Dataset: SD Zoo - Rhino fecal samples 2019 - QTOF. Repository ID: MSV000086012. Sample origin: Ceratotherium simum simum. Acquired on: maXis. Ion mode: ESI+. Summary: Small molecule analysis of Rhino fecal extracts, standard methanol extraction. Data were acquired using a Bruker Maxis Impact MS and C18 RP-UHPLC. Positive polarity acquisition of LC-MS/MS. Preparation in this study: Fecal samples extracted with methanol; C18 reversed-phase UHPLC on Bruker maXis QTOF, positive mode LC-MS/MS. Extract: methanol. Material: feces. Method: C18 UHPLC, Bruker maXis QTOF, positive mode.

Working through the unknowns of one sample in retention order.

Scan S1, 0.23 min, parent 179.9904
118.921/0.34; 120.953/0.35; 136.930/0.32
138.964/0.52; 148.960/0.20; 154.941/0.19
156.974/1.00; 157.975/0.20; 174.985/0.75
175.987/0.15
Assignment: Reads as inorganic or metal-containing ion. Confidence 0.80.

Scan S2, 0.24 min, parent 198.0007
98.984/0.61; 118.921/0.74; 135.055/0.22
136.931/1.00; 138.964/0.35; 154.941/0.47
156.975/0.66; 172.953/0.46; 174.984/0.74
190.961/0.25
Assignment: Reads as inorganic or metal-containing ion. Confidence 0.80.

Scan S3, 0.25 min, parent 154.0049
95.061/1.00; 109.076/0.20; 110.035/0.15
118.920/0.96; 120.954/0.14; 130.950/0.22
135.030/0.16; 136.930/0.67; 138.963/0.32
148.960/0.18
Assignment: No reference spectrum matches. No formula scored well.

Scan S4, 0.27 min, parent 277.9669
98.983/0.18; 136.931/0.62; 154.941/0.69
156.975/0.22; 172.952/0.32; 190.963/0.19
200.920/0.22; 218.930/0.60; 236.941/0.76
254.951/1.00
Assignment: Reads as inorganic or metal-containing ion. Confidence 0.80.

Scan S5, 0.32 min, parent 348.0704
98.986/0.05; 126.054/0.04 [C6H8NO2+]; 136.061/1.00
136.999/0.05; 137.045/0.12; 137.065/0.12
152.058/0.12; 153.043/0.05 [C3H10N2O3P+]; 213.009/0.06
225.124/0.04
Assignment: [M+H]+ of C10H14N5O7P; probably adenosine 5'-monophosphate, Nc1ncnc2c1ncn2C1OC(COP(=O)(O)O)C(O)C1O or a near isomer. Likely class: Purine nucleotides. Confidence 0.82.
Candidates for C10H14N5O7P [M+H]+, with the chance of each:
- 30% 2'-Adenylic acid, Nc1ncnc2c1ncn2C1OC(CO)C(O)C1OP(=O)(O)O
- 19% 3'-AMP, Nc1ncnc2c1ncn2C1OC(CO)C(OP(=O)(O)O)C1O
- 7% adenosine 5'-monophosphate, Nc1ncnc2c1ncn2C1OC(COP(=O)(O)O)C(O)C1O
- 44% none of these

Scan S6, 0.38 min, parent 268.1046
110.035/0.05 [C4H4N3O+]; 135.031/0.16 [C5H3N4O+]; 136.035/0.06
136.062/1.00 [C5H6N5+]; 137.045/0.71 [C5H5N4O+]; 138.049/0.08
150.055/0.69 [C8H8NO2+]; 151.057/0.07; 152.056/0.84 [C5H6N5O+]
163.109/0.05
Assignment: [M+H]+ of C10H13N5O4; best candidate, uncertain: Adenosine, Nc1ncnc2c1ncn2C1OC(CO)C(O)C1O. Likely class: Purine nucleosides. Confidence 0.65.
Candidates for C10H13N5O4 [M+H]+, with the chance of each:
- 65% Adenosine, Nc1ncnc2c1ncn2C1OC(CO)C(O)C1O
- 3% 2'-Deoxyguanosine, N=c1nc(O)c2ncn(C3CC(O)C(CO)O3)c2[nH]1
- 32% none of these

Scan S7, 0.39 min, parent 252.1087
110.035/0.04 [C4H4N3O+]; 119.035/0.15 [C5H3N4+]; 136.061/1.00 [C5H6N5+]
137.046/0.89; 138.050/0.08
Assignment: [M+H]+ of C10H13N5O3; best candidate, uncertain: Deoxyadenosine, Nc1ncnc2c1ncn2C1CC(O)C(CO)O1. Confidence 0.59.
Candidates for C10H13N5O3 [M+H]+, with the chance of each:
- 59% Deoxyadenosine, Nc1ncnc2c1ncn2C1CC(O)C(CO)O1
- 4% 5'-deoxyadenosine, CC1OC(n2cnc3c(N)ncnc32)C(O)C1O
- 4% cordycepin, Nc1ncnc2c1ncn2C1OC(CO)CC1O
- 33% none of these

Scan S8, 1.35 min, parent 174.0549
128.049/1.00 [C9H6N+ (loss of CH2O2)]; 129.051/0.14; 146.060/0.37 [C9H8NO+ (loss of CO)]
Assignment: [M+H]+ of C10H7NO2; best candidate, uncertain: 2-quinolinecarboxylic acid, O=C(O)c1ccc2ccccc2n1. Confidence 0.64.
Candidates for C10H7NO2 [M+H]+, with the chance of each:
- 64% 2-quinolinecarboxylic acid, O=C(O)c1ccc2ccccc2n1
- 36% none of these
